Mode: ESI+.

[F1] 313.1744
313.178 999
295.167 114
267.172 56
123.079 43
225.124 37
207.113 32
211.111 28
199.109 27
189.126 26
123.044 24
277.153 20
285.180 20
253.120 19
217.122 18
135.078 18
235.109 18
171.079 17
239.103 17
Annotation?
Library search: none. Ranked ion formulas (unconfirmed): C15H25N2O5+ (score 0.78, explains 95%); C13H30O6P+ (score 0.17, explains 83%). If right, neutral C15H24N2O5, [M+H]+. Assuming C15H25N2O5+: assigned ions: 295.167 C15H23N2O4+, 285.180 C14H25N2O4+, 277.153 C15H21N2O3+, 267.172 C14H23N2O3+, 253.120 C12H17N2O4+, 239.103 C11H15N2O4+, 235.109 C12H15N2O3+, 225.124 C11H17N2O3+, 217.122 C14H17O2+, 207.113 C11H15N2O2+, 189.126 C13H17O+, 171.079 C12H11O+, 135.078 C9H11O+, 123.079 C8H11O+, 123.044 C7H7O2+. Mass differences fit CO to 285.180, 2 H2O to 277.153. Observed at 420 s.

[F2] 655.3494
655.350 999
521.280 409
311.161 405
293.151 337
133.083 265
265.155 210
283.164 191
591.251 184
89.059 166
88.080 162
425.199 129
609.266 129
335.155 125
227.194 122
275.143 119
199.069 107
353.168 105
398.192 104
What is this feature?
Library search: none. Formula: undetermined. Small ions: 89.059 C4H9O2+. Observed at 436 s.

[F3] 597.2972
311.163 999 C20H23O3+
293.152 380 C20H21O2+
265.155 288 C19H21O+
107.050 270 C7H7O+
312.164 170
149.094 155 C10H13O+
283.166 153 C19H23O2+
275.141 129 C20H19O+
247.148 94 C19H19+
237.161 92 C18H21+
233.132 85 C18H17+
251.137 81
294.151 75
371.182 72 C22H27O5+
353.167 70
175.078 69
150.098 68
95.086 67 C7H11+
Identity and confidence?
Likely formula C34H44O9 ([M+H]+, ion C34H45O9+). Likely class: Prenol lipids. Estimated probability 0.81. Observed at 430 s.

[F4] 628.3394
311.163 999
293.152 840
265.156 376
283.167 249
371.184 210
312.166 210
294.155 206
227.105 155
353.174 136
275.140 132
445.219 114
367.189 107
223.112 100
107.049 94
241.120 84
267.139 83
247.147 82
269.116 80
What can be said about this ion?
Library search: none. Ranked ion formulas (unconfirmed): C35H51NO7P+ (score 0.18, explains 100%). Observed at 395 s.

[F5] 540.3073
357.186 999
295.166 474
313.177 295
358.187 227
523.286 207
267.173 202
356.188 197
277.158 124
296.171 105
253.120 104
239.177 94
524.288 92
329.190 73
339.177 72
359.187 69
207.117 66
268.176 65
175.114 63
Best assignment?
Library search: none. Ranked ion formulas (unconfirmed): C28H47NO7P+ (score 0.34, explains 94%). Observed at 393 s.

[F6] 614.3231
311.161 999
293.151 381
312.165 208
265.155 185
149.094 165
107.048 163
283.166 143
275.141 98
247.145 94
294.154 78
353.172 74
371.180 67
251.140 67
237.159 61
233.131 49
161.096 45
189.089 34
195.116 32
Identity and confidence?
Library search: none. Ranked ion formulas (unconfirmed): C34H49NO7P+ (score 0.09, explains 100%). Observed at 426 s.

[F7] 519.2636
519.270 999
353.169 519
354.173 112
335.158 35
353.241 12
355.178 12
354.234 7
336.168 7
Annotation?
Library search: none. Ranked ion formulas (unconfirmed): C25H45O7P2+ (score 0.13, explains 100%). Observed at 401 s.

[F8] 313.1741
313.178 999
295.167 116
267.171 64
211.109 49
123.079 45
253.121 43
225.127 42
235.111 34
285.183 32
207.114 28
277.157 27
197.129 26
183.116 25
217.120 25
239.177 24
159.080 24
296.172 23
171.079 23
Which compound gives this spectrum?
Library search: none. Ranked ion formulas (unconfirmed): C15H25N2O5+ (score 0.74, explains 84%); C13H30O6P+ (score 0.14, explains 86%). If right, neutral C15H24N2O5, [M+H]+. Assuming C15H25N2O5+: main product ions: 295.167 C15H23N2O4+, 285.183 C14H25N2O4+, 277.157 C15H21N2O3+, 267.171 C14H23N2O3+, 239.177 C13H23N2O2+, 211.109 C10H15N2O3+, 207.114 C11H15N2O2+, 197.129 C10H17N2O2+, 183.116 C14H15+, 171.079 C12H11O+, 159.080 C11H11O+, 123.079 C8H11O+. Mass differences fit CH2O2 to 267.171. Observed at 437 s.

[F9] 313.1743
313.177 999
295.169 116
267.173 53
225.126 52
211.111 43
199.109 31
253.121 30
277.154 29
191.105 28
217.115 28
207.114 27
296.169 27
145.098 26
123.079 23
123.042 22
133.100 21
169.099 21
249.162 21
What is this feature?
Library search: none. Formula: undetermined. Mass differences fit 2 H2O to 277.154. Observed at 411 s.

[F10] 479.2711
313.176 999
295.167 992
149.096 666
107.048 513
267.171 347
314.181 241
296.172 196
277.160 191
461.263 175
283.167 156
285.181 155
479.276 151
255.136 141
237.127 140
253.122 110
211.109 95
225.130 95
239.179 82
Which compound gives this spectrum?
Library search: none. Ranked ion formulas (unconfirmed): C30H40O3P+ (score 0.20, explains 97%); C25H39N2O7+ (score 0.09, explains 95%). Mass differences fit H2O to 461.263. Observed at 398 s.

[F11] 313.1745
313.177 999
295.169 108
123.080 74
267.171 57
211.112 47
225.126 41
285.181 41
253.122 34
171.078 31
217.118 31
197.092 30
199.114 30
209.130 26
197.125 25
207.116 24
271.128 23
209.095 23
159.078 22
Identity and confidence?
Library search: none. Formula: undetermined. Mass differences fit CO to 285.181, C3H6 to 271.128, CH2O2 to 267.171. Observed at 425 s.

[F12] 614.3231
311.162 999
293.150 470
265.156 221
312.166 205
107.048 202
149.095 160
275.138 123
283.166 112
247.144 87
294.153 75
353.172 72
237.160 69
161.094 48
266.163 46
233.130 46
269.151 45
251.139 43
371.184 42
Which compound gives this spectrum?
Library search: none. Ranked ion formulas (unconfirmed): C34H49NO7P+ (score 0.09, explains 100%). Observed at 425 s.

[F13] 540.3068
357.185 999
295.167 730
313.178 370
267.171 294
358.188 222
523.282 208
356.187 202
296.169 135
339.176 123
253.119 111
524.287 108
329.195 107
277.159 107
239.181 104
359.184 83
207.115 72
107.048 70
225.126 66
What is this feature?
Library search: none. Ranked ion formulas (unconfirmed): C30H42N3O6+ (score 0.43, explains 97%). Mass differences fit NH3 to 523.282. Observed at 395 s.

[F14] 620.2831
453.186 999
393.166 784
620.289 408 C33H43NNaO9+ precursor
454.191 274
394.168 184
333.145 134
365.173 79
451.186 75 C30H27O4+
311.165 51 C20H23O3+
455.191 51
393.228 29
559.264 29
312.167 27
265.153 26
313.172 26
334.145 22
283.162 20
452.191 20
What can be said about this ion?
Ion formula probably C33H43NNaO9+. Another ion of the same compound would help confirm this. Estimated probability 0.74. Observed at 441 s.

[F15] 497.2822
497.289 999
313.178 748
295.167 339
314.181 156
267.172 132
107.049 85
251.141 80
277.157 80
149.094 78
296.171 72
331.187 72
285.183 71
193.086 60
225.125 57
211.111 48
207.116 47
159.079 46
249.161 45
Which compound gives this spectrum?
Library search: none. Ranked ion formulas (unconfirmed): C30H42O4P+ (score 0.69, explains 100%). Assuming C30H42O4P+: assigned ions: 159.079 C11H11O+, 149.094 C10H13O+, 107.049 C7H7O+. Observed at 399 s.

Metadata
Source: Euphorbia lathyris
Instrument: Maxis II q-TOF
Preparation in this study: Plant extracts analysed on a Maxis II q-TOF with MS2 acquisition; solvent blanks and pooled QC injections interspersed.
Material: stem
Dataset: Various plant parts
